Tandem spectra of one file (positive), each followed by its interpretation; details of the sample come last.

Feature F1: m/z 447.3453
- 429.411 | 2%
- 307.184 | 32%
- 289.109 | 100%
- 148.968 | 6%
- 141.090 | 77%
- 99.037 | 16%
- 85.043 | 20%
Tentative composition C28H47O4+. This scan alone may not settle the call. Much of the strong signal is not assigned to this ion. Elutes at 53.9 min.

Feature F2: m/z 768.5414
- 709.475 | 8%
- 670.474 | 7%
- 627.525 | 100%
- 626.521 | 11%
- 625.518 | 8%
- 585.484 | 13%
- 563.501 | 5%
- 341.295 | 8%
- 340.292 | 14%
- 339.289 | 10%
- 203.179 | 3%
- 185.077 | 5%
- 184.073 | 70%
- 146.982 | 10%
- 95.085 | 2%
Tentative composition C43H77NO8P+. What was isolated is the M+2 isotope of that ion. Elutes at 54.0 min.

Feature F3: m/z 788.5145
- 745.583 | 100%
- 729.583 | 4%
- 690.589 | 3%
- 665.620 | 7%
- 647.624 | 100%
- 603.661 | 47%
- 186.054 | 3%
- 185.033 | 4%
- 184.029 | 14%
Tentative composition C43H76NNaO8P+. This scan alone may not settle the call. Much of the strong signal is not assigned to this ion. Elutes at 54.2 min.

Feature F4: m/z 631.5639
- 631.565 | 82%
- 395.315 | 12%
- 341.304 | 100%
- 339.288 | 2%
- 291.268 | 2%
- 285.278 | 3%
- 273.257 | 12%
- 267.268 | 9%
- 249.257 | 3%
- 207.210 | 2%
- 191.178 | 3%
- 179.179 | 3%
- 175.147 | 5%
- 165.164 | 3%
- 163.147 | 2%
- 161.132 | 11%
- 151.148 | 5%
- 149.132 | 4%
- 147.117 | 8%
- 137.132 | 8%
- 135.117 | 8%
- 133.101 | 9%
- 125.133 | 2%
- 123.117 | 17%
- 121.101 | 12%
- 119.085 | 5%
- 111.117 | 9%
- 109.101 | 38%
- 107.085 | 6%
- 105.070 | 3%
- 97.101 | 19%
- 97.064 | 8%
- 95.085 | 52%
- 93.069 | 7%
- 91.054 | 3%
C41H75O4+; most likely C41H76O5 as [M+H-H2O]+. No structure assigned. Elutes at 54.2 min.
Peak assignments: 93.069 C7H9+ | 95.085 C7H11+ | 97.064 C6H9O+ | 97.101 C7H13+ | 107.085 C8H11+ | 109.101 C8H13+ | 111.117 C8H15+ | 119.085 C9H11+ | 121.101 C9H13+ | 123.117 C9H15+ | 133.101 C10H13+ | 135.117 C10H15+ | 137.132 C10H17+ | 147.117 C11H15+ | 149.132 C11H17+ | 151.148 C11H19+ | 161.132 C12H17+ | 175.147 C13H19+ | 267.268 C18H35O+ | 273.257 C20H33+ | 341.304 C21H41O3+ | 395.315 C24H43O4+ | 631.565 precursor

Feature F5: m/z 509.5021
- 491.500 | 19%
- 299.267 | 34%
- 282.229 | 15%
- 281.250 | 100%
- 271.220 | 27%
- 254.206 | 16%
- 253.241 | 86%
Ion formula C32H65N2O2+; adduct and structure open. This scan alone may not settle the call. Much of the strong signal is not assigned to this ion. Elutes at 54.3 min.

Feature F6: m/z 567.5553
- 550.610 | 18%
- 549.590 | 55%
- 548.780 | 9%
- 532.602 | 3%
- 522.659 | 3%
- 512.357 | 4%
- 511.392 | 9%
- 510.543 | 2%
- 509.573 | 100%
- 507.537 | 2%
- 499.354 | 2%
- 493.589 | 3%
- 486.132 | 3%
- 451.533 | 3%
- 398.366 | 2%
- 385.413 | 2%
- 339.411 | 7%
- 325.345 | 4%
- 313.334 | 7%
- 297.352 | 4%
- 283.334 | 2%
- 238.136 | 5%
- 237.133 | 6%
Reads as inorganic or metal-containing ion. This scan alone may not settle the call. Elutes at 54.3 min.

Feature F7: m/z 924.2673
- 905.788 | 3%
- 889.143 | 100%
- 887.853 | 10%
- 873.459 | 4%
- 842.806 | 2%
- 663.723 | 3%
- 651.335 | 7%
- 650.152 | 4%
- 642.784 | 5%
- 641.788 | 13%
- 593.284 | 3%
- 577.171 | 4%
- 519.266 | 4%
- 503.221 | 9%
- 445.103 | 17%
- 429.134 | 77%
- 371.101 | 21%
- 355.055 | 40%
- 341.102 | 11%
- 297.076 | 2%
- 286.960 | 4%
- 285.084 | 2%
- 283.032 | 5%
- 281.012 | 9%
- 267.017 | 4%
Reads as siloxane background ion. This scan alone may not settle the call. Elutes at 54.4 min.

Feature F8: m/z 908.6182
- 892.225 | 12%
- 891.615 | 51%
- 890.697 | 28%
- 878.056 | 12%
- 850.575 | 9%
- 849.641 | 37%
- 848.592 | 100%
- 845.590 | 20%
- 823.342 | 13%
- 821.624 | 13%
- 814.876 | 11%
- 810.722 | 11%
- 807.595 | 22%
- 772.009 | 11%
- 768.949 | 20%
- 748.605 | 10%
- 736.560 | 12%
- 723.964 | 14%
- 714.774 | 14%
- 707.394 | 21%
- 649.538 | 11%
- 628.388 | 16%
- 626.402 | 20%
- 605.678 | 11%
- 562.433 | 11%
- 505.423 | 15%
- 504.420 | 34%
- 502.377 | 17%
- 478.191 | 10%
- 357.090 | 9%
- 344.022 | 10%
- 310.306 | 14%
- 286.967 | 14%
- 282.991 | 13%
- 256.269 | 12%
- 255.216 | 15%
Tentative composition C47H91NO13P+. This scan alone may not settle the call. Elutes at 54.4 min.

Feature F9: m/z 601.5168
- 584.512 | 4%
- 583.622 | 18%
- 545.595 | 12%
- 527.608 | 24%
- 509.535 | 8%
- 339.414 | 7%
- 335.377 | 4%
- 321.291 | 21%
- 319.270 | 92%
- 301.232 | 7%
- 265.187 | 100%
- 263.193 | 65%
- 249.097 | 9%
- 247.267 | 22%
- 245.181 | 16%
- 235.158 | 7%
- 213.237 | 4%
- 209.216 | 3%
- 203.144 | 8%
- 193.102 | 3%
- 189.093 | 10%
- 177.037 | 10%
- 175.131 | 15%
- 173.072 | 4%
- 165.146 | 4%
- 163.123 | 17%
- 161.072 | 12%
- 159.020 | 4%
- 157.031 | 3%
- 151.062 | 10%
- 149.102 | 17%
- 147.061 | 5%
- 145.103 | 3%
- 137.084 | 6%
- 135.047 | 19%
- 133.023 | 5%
Tentative composition C39H69O4+. This scan alone may not settle the call. Elutes at 54.4 min.

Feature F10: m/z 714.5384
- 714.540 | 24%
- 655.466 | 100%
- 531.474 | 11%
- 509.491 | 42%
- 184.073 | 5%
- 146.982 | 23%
Probably PC O-30:0, C38H78NO7P, as [M+Na]+. Elutes at 54.6 min.
Peak assignments: 146.982 C2H5NaO4P+ | 509.491 C33H65O3+ | 531.474 C33H64NaO3+ (C5H14NO4P lost) | 655.466 C35H69NaO7P+ (C3H9N lost) | 714.540 precursor

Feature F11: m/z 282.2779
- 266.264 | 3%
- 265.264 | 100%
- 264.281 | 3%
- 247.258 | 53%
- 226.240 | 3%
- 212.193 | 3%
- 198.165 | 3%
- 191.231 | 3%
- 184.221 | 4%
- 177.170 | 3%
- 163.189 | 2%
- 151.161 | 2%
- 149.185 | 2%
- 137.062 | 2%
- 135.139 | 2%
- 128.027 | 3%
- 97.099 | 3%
Ion formula C18H36NO+; adduct and structure open. This scan alone may not settle the call. Much of the strong signal is not assigned to this ion. Elutes at 54.7 min.

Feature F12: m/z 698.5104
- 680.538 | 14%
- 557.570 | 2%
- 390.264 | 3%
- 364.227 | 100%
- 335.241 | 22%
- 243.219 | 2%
A weak lead: PE 34:2, C39H74NO8P, [M+H-H2O]+. Elutes at 54.7 min.
Peak assignments: 364.227 C24H30NO2+

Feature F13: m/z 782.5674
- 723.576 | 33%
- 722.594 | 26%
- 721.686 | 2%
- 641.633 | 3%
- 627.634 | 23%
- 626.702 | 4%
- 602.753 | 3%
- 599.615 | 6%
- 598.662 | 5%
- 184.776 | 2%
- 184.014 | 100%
Tentative composition C44H81NO8P+. This scan alone may not settle the call. Elutes at 54.9 min.

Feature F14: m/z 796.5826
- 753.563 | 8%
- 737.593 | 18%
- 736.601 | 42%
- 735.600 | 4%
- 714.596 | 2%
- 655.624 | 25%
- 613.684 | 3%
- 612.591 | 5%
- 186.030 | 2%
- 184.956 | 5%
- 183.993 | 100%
Tentative composition C45H83NO8P+. This scan alone may not settle the call. Elutes at 54.9 min.

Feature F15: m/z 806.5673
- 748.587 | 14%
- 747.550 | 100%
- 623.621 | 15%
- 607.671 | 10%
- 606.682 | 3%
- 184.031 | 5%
Tentative composition C46H81NO8P+. Elutes at 54.9 min.

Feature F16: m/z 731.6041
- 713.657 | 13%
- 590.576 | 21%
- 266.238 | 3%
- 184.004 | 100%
Tentative composition C41H84N2O6P+. This scan alone may not settle the call. Elutes at 55.0 min.

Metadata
Organism or sample type: Homo sapiens
Instrument: LTQ Orbitrap Velos
Study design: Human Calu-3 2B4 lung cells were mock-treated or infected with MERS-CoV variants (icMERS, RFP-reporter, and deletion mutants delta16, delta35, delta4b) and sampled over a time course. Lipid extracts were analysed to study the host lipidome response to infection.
Sample: method: lipidomics, positive mode; material: Calu-3 2B4 cells; time: 3 hours; treatment: MERS-CoV delta35 mutant infection
Data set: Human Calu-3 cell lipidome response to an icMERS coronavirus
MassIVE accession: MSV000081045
